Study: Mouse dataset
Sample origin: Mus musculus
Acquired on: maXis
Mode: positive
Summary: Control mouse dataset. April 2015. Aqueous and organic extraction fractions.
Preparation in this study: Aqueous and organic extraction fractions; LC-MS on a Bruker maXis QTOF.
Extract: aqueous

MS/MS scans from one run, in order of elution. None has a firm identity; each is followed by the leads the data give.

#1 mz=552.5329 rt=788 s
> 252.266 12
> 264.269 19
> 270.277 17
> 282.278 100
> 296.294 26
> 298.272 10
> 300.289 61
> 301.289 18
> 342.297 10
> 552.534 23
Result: Probably Cer 35:1;O2, C35H69NO3, as [M+H]+.
Fragment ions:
  m/z 552.534 precursor
  m/z 342.297 C20H40NO3+
  m/z 301.289 C22H37+
  m/z 300.289 C18H38NO2+
  m/z 298.272 C18H36NO2+
  m/z 296.294 C19H38NO+
  m/z 282.278 C18H36NO+
  m/z 270.277 C17H36NO+
  m/z 264.269 C18H34N+
  m/z 252.266 C17H34N+

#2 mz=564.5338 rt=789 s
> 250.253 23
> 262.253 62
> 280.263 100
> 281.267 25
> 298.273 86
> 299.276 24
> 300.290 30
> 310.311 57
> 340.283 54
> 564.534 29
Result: Likely formula C36H69NO3 ([M+H]+, ion C36H70NO3+).
Fragment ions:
  m/z 564.534 precursor
  m/z 340.283 C20H38NO3+
  m/z 310.311 C20H40NO+
  m/z 300.290 C18H38NO2+
  m/z 298.273 C18H36NO2+
  m/z 280.263 C18H34NO+
  m/z 262.253 C18H32N+
  m/z 250.253 C17H32N+

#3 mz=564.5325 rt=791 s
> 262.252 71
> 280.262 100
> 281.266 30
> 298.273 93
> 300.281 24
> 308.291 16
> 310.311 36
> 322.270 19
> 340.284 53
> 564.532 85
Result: Likely formula C36H69NO3 ([M+H]+, ion C36H70NO3+).
Fragment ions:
  m/z 564.532 precursor
  m/z 340.284 C20H38NO3+
  m/z 310.311 C20H40NO+
  m/z 300.281 C22H36+•
  m/z 298.273 C18H36NO2+
  m/z 280.262 C18H34NO+
  m/z 262.252 C18H32N+

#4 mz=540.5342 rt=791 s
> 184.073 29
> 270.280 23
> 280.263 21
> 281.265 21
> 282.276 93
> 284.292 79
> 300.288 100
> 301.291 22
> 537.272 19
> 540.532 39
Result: Best ion formula, uncertain: C34H70NO3+.

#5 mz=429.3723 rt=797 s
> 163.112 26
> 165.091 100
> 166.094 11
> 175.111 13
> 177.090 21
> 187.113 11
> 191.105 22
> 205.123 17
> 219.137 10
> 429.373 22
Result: Likely formula C29H48O2 ([M+H]+, ion C29H49O2+). Class: Prenol lipids.
Fragment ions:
  m/z 429.373 precursor
  m/z 219.137 C14H19O2+
  m/z 205.123 C13H17O2+
  m/z 191.105 C12H15O2+
  m/z 177.090 C11H13O2+
  m/z 175.111 C12H15O+
  m/z 165.091 C10H13O2+
Structure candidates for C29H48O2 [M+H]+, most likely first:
  C=C(C)CCCC(C)CCCC(C)CCCC1(C)CCc2c(C)c(O)c(C)c(C)c2O1 0.30
  C=C(C)C(CCC(C)CCCC(C)C)CCC1(C)CCc2c(C)c(O)c(C)c(C)c2O1 0.03
  none of these 0.67

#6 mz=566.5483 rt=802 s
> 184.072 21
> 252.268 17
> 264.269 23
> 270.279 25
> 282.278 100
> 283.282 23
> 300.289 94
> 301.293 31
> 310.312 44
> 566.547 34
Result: Best ion formula, uncertain: C36H72NO3+.
Fragment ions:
  m/z 566.547 precursor
  m/z 300.289 C18H38NO2+
  m/z 282.278 C18H36NO+
  m/z 270.279 C17H36NO+
  m/z 264.269 C18H34N+
  m/z 252.268 C17H34N+

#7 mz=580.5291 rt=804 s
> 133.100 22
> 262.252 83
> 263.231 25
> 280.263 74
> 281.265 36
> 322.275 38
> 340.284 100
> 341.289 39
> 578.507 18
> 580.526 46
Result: Best ion formula, uncertain: C36H70NO4+.
Fragment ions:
  m/z 580.526 precursor
  m/z 340.284 C20H38NO3+
  m/z 280.263 C18H34NO+
  m/z 262.252 C18H32N+
  m/z 133.100 C10H13+

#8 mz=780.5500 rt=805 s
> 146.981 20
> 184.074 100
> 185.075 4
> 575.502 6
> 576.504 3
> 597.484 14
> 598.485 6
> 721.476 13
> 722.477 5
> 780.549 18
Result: Best ion formula, uncertain: C42H80NNaO8P+.

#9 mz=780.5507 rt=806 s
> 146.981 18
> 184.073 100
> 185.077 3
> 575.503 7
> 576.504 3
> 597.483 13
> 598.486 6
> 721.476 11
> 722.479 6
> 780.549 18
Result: Best ion formula, uncertain: C42H80NNaO8P+. Class: Glycerophospholipids.
Fragment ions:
  m/z 780.549 precursor
  m/z 721.476 C39H71NaO8P+ loss of C3H9N
  m/z 575.503 C37H67O4+
  m/z 146.981 C2H5NaO4P+

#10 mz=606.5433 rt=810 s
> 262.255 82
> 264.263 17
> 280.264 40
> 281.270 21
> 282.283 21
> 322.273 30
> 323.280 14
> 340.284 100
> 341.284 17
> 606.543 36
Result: Best ion formula, uncertain: C38H72NO4+.
Fragment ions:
  m/z 606.543 precursor
  m/z 340.284 C20H38NO3+
  m/z 322.273 C20H36NO2+
  m/z 280.264 C18H34NO+

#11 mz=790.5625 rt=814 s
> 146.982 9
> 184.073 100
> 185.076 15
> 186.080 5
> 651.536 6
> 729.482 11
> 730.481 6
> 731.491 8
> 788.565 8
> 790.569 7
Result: A weak lead: PC 34:2;O2, C42H80NO10P, [M+H]+. A better scan would help confirm this.
Fragment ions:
  m/z 184.073 C5H15NO4P+

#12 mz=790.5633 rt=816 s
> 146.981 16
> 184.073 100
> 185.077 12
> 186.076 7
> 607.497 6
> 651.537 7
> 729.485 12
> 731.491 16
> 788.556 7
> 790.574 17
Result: A weak lead: PC 34:2;O2, C42H80NO10P, [M+H]+. A better scan would help confirm this.
Fragment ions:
  m/z 184.073 C5H15NO4P+

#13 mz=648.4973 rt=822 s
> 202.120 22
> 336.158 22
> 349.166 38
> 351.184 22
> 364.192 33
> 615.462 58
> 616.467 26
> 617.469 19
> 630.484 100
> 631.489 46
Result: Best ion formula, uncertain: C42H66NO4+.
Fragment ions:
  m/z 630.484 C42H64NO3+ loss of H2O
  m/z 615.462 C41H61NO3+•
  m/z 349.166 C22H23NO3+•
  m/z 336.158 C21H22NO3+

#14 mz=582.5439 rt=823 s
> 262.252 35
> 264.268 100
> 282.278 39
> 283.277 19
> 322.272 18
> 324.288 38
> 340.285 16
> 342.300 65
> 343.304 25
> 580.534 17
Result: A weak lead: Cer 36:1;O3, C36H71NO4, [M+H]+.
Fragment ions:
  m/z 342.300 C20H40NO3+
  m/z 324.288 C20H38NO2+
  m/z 282.278 C18H36NO+
  m/z 264.268 C18H34N+
  m/z 262.252 C18H32N+

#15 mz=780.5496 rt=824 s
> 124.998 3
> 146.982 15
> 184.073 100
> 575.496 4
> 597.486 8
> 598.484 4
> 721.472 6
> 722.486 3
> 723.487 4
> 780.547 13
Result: Best ion formula, uncertain: C42H80NNaO8P+. Class: Glycerophospholipids.
Fragment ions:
  m/z 780.547 precursor
  m/z 721.472 C39H71NaO8P+ loss of C3H9N
  m/z 146.982 C2H5NaO4P+
